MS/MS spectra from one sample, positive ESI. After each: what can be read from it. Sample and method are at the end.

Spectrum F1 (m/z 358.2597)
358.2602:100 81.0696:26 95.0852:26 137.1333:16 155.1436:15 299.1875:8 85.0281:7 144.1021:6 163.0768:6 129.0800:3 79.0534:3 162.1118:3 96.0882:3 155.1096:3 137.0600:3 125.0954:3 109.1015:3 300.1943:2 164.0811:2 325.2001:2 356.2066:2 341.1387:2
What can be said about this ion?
Likely formula C19H35NO5 ([M+H]+, ion C19H36NO5+). Estimated probability 0.74. Eluted at 3.4 min.
Assigned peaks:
  81.0696: C6H9+
  85.0281: C4H5O2+
  95.0852: C7H11+
  109.1015: C8H13+
  137.0600: C8H9O2+
  137.1333: C10H17+
  144.1021: C7H14NO2+
  155.1436: C10H19O+
  358.2602: C19H36NO5+ (precursor)

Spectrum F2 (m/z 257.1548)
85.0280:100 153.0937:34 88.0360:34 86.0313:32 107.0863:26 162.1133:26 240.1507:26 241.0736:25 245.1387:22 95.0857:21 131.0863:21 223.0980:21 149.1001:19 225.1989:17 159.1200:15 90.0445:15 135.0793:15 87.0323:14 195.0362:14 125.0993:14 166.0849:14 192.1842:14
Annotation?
Ion formula probably C17H21O2+. Some main peaks are unassigned, so the spectrum may be mixed. Eluted at 3.4 min.

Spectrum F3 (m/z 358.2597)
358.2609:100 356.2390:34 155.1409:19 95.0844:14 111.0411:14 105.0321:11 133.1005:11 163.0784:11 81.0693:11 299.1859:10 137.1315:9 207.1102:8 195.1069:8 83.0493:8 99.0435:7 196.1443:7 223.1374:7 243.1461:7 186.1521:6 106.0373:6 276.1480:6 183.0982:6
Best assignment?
Ion formula probably C19H36NO5+. This scan alone may not settle the call. Eluted at 3.4 min.

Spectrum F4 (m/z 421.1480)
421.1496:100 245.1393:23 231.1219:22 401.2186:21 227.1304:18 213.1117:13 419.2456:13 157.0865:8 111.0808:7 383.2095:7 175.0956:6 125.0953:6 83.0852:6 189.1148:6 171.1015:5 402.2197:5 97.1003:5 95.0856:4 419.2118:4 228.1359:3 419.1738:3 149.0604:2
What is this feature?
Ion formula probably C19H26NaO9+. Another ion of the same compound would help confirm this. Eluted at 3.4 min.

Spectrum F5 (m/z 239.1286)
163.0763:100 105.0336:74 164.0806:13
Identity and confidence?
Likely formula C13H18O4 ([M+H]+, ion C13H19O4+). This scan alone may not settle the call. Estimated probability 0.88. Eluted at 3.4 min.
Assigned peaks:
  105.0336: C7H5O+
  163.0763: C10H11O2+ loss of C3H8O2

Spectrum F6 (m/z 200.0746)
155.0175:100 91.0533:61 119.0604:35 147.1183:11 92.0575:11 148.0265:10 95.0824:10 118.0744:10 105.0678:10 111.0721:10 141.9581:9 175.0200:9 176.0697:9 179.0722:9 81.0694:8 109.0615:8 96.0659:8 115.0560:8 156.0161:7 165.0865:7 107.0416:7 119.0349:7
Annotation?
Composition C9H14NO2S+; not identified further. This scan alone may not settle the call. Eluted at 3.5 min.

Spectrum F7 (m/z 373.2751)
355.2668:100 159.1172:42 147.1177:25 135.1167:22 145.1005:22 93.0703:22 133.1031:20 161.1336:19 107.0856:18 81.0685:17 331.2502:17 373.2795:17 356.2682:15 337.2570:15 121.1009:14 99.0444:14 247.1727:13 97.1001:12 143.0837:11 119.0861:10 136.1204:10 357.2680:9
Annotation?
Composition C24H37O3+; not identified further. Eluted at 3.5 min.

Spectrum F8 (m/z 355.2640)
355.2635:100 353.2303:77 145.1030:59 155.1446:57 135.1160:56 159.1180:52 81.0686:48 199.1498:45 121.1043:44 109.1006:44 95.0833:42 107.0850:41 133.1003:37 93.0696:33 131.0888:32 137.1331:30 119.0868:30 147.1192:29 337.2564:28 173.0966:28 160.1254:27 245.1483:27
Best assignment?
Composition C24H35O2+; not identified further. Some main peaks are unassigned, so the spectrum may be mixed. Eluted at 3.5 min.

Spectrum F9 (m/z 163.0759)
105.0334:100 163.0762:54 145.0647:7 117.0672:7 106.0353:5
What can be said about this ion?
Composition C10H11O2+; not identified further. This scan alone may not settle the call. Estimated probability 0.98. Eluted at 3.5 min.
Assigned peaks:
  105.0334: C7H5O+ loss of C3H6O
  145.0647: C10H9O+ loss of H2O
  163.0762: C10H11O2+ (precursor)
Possible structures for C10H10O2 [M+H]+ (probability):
  Allyl benzoate, C=CCOC(=O)c1ccccc1 0.43
  Benzoylacetone, CC(=O)CC(=O)c1ccccc1 0.16
  other 0.41

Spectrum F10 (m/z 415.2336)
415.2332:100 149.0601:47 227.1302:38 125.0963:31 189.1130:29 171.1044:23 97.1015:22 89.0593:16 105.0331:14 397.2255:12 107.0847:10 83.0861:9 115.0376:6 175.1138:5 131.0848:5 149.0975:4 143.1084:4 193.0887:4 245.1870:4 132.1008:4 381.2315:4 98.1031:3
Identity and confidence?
Composition C21H35O8+; not identified further. This scan alone may not settle the call. Estimated probability 0.92. Eluted at 3.6 min.
Assigned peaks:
  83.0861: C6H11+
  89.0593: C4H9O2+
  97.1015: C7H13+
  105.0331: C7H5O+
  125.0963: C8H13O+
  149.0601: C9H9O2+
  189.1130: C9H17O4+
  415.2332: C21H35O8+ (precursor)

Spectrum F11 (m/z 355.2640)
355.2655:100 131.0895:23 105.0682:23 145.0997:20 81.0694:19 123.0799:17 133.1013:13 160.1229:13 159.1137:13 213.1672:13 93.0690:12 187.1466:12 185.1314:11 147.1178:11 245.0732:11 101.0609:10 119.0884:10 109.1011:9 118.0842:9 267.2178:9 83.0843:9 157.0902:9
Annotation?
Composition C24H35O2+; not identified further. Eluted at 3.6 min.

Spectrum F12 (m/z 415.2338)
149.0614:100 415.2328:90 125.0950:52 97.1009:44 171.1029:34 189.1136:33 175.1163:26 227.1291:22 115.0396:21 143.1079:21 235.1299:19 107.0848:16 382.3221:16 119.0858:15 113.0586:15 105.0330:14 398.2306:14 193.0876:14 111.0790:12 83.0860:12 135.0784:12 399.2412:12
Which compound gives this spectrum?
Composition C21H35O8+; not identified further. This scan alone may not settle the call. Eluted at 3.6 min.

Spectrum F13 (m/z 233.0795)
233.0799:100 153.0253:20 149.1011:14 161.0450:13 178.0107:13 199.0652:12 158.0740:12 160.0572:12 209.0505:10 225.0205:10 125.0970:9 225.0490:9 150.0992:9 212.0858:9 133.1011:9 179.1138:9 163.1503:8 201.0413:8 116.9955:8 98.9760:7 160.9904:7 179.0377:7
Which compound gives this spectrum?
Ion formula probably C11H14NaO4+. This scan alone may not settle the call. Eluted at 3.6 min.

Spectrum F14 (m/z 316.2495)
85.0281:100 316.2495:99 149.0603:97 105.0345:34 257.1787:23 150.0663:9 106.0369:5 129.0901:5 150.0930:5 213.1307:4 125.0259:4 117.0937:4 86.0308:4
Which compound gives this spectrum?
Composition C17H34NO4+; not identified further. This scan alone may not settle the call. Estimated probability 0.98. Eluted at 3.6 min.
Assigned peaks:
  85.0281: C4H5O2+
  105.0345: C7H5O+
  149.0603: C9H9O2+
  316.2495: C17H34NO4+ (precursor)

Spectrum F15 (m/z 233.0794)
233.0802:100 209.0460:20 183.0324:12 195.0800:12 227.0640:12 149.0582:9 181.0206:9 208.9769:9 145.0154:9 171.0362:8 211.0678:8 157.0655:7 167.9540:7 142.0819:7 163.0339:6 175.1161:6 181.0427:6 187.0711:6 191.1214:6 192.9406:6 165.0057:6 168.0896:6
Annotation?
Ion formula probably C11H14NaO4+. This scan alone may not settle the call. Eluted at 3.6 min.

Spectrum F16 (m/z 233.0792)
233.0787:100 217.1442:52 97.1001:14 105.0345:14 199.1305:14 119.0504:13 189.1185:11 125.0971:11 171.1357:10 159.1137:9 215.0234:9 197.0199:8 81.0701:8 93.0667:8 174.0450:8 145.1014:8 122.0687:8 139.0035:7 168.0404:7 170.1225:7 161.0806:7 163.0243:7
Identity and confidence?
Ion formula probably C11H14NaO4+. This scan alone may not settle the call. Eluted at 3.7 min.

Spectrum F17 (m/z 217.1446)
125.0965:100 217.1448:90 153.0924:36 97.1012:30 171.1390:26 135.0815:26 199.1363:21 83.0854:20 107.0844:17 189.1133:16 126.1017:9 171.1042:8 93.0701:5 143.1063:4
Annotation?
Tentatively azelaic acid monoethyl ester, CCOC(=O)CCCCCCCC(=O)O (C11H20O4, [M+H]+). Estimated probability 0.54. Eluted at 3.7 min.
Assigned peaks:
  83.0854: C6H11+
  93.0701: C7H9+
  97.1012: C7H13+
  125.0965: C8H13O+ loss of C3H8O3
  135.0815: C9H11O+ loss of C2H10O3
  143.1063: C8H15O2+ loss of C3H6O2
  153.0924: C9H13O2+ loss of C2H8O2
  171.1390: C10H19O2+ loss of CH2O2
  189.1133: C9H17O4+ loss of C2H4
  217.1448: C11H21O4+ (precursor)
Possible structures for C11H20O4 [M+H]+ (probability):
  azelaic acid monoethyl ester, CCOC(=O)CCCCCCCC(=O)O 0.54
  Undecanedioic acid, O=C(O)CCCCCCCCCC(=O)O 0.03
  other 0.43

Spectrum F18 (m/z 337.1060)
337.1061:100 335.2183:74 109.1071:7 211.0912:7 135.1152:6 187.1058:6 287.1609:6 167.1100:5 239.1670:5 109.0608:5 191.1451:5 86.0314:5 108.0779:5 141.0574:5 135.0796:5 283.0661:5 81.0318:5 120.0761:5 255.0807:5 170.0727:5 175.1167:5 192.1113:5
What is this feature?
Ion formula probably C18H18NaO5+. This scan alone may not settle the call. Eluted at 3.7 min.

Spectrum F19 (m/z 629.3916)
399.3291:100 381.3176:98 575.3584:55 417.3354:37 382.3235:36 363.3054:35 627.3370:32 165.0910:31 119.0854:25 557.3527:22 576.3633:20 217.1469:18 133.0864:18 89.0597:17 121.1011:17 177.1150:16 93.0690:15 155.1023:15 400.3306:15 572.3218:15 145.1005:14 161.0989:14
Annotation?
Ion formula probably C33H57O11+. Eluted at 3.7 min.

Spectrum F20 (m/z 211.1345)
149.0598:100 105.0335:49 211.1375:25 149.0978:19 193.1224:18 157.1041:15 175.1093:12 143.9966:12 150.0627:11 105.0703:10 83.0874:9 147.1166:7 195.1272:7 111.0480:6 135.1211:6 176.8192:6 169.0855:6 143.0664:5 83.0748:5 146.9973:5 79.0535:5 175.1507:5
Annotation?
Composition C12H19O3+; not identified further. This scan alone may not settle the call. Estimated probability 0.95. Eluted at 3.7 min.
Assigned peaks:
  79.0535: C6H7+
  105.0335: C7H5O+
  105.0703: C8H9+
  147.1166: C11H15+ loss of CH2O2 + H2O
  149.0598: C9H9O2+ loss of C3H10O
  169.0855: C9H13O3+ loss of C3H6
  193.1224: C12H17O2+ loss of H2O

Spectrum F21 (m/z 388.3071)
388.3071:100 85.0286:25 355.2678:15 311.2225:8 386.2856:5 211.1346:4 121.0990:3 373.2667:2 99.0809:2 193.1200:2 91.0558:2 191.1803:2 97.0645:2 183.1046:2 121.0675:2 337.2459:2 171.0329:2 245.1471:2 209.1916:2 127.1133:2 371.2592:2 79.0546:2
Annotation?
Ion formula probably C21H42NO5+. Class: Fatty Acyls. Estimated probability 0.80. Eluted at 3.7 min.
Assigned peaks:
  79.0546: C6H7+
  85.0286: C4H5O2+
  97.0645: C6H9O+
  99.0809: C6H11O+
  191.1803: C14H23+
  311.2225: C18H31O4+ loss of C3H11NO
  388.3071: C21H42NO5+ (precursor)

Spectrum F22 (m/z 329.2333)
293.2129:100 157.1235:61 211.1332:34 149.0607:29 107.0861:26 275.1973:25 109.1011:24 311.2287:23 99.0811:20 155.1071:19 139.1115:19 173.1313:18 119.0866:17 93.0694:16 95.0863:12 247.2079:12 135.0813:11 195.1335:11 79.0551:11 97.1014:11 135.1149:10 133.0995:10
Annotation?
A weak lead: FA 18:2;O3, C18H32O5, [M+H]+. Estimated probability 0.55. Eluted at 3.7 min.
Assigned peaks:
  79.0551: C6H7+
  93.0694: C7H9+
  95.0863: C7H11+
  97.1014: C7H13+
  99.0811: C6H11O+
  107.0861: C8H11+
  109.1011: C8H13+
  119.0866: C9H11+
  135.0813: C9H11O+
  139.1115: C9H15O+
  149.0607: C9H9O2+
  155.1071: C9H15O2+
  157.1235: C9H17O2+
  211.1332: C12H19O3+
  293.2129: C18H29O3+ loss of 2 H2O

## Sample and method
Species: Homo sapiens
Mass spectrometer: maXis
Cesarean delivery: No
Extract: 90% ethanol
Treatment: antibiotic use: <1 week
Material: stool
Clinical group: rotavirus vaccine responder
Project: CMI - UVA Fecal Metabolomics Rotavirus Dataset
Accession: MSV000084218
